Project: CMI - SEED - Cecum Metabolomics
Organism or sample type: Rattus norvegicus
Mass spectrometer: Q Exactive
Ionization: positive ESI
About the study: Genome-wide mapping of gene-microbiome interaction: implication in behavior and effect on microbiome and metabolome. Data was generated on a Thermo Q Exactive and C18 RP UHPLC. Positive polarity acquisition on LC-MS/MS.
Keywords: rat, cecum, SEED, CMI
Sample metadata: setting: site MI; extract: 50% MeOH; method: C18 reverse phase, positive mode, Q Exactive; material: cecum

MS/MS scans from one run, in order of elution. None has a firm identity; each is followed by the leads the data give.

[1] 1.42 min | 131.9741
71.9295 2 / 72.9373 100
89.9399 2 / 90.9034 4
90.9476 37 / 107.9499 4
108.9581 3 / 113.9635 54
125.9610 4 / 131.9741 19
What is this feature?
Likely inorganic or metal-containing ion.

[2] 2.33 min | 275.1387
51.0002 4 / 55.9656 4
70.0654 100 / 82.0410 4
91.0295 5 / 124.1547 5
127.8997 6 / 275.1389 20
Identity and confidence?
C15H19N2O3+; most likely C15H18N2O3 as [M+H]+. No structure assigned. This scan alone may not settle the call.
Peak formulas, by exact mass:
275.1389 precursor
91.0295 C5H3N2+
70.0654 C4H8N+

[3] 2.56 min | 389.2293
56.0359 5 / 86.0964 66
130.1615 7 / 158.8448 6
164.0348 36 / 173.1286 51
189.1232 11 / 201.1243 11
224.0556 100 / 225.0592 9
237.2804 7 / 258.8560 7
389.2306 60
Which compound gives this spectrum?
By mass alone: 173.1286 C8H17N2O2+, 86.0964 C5H12N+. Often a marker: 86.0964 (leucine or isoleucine immonium); isomers are possible. No formula scored well. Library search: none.

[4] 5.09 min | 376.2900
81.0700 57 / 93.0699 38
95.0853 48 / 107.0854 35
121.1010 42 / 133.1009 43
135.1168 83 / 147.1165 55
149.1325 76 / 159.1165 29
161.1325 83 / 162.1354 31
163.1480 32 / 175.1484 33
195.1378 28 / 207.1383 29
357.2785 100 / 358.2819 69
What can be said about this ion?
By mass alone: 163.1480 C12H19+, 161.1325 C12H17+, 159.1165 C12H15+, 149.1325 C11H17+, 147.1165 C11H15+, 135.1168 C10H15+, 133.1009 C10H13+, 121.1010 C9H13+, 107.0854 C8H11+, 95.0853 C7H11+, 93.0699 C7H9+, 81.0700 C6H9+. No formula scored well. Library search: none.

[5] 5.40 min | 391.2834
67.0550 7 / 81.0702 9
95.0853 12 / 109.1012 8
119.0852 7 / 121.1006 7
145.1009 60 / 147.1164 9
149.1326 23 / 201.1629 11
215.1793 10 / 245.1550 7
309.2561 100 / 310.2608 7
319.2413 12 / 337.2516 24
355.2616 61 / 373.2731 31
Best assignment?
Tentatively 12-Ketolithocholic acid, CC(CCC(=O)O)C1CCC2C3CCC4CC(O)CCC4(C)C3CC(=O)C12C (C24H38O4, [M+H]+).
Peak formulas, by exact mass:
373.2731 C24H37O3+
355.2616 C24H35O2+
337.2516 C24H33O+
319.2413 C24H31+
215.1793 C16H23+
201.1629 C15H21+
149.1326 C11H17+
147.1164 C11H15+
145.1009 C11H13+
121.1006 C9H13+
119.0852 C9H11+
109.1012 C8H13+
95.0853 C7H11+
81.0702 C6H9+
67.0550 C5H7+
Possible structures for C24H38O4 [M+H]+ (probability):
12-Ketolithocholic acid, CC(CCC(=O)O)C1CCC2C3CCC4CC(O)CCC4(C)C3CC(=O)C12C (65%)
3beta-Hydroxy-11-oxo-5beta-cholan-24-oic Acid, CC(CCC(=O)O)C1CCC2C3CCC4CC(O)CCC4(C)C3C(=O)CC12C (4%)
7beta-Hydroxy-12-oxo-5beta-cholan-24-oic Acid, CC(CCC(=O)O)C1CCC2C3C(O)CC4CCCCC4(C)C3CC(=O)C12C (4%)
3a,7k-chenodeoxy-cholic-acid, CC(CCC(=O)O)C1CCC2C3C(=O)CC4CC(O)CCC4(C)C3CCC12C (3%)
not listed (24%)

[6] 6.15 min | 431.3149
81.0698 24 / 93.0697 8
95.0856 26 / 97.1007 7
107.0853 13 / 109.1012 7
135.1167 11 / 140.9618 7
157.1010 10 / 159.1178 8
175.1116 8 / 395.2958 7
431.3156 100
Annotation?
C27H43O4+; most likely C27H42O4 as [M+H]+. No structure assigned. Likely class: Steroids and steroid derivatives.
Peak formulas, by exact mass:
431.3156 precursor
175.1116 C12H15O+
157.1010 C12H13+
135.1167 C10H15+
109.1012 C8H13+
107.0853 C8H11+
97.1007 C7H13+
95.0856 C7H11+
93.0697 C7H9+
81.0698 C6H9+
Possible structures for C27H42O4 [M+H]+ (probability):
3beta-hydroxycholest-5-en-7-one-26-oate, CC(CCCC(C)C1CCC2C3C(=O)C=C4CC(O)CCC4(C)C3CCC12C)C(=O)O (38%)
CC1CCC(C(C)C2CCC3C4=CC(=O)C5CC(O)CCC5(C)C4CCC32C)OC1O (5%)
laxogenin, CC1CCC2(OC1)OC1CC3C4CC(=O)C5CC(O)CCC5(C)C4CCC3(C)C1C2C (3%)
not listed (54%)
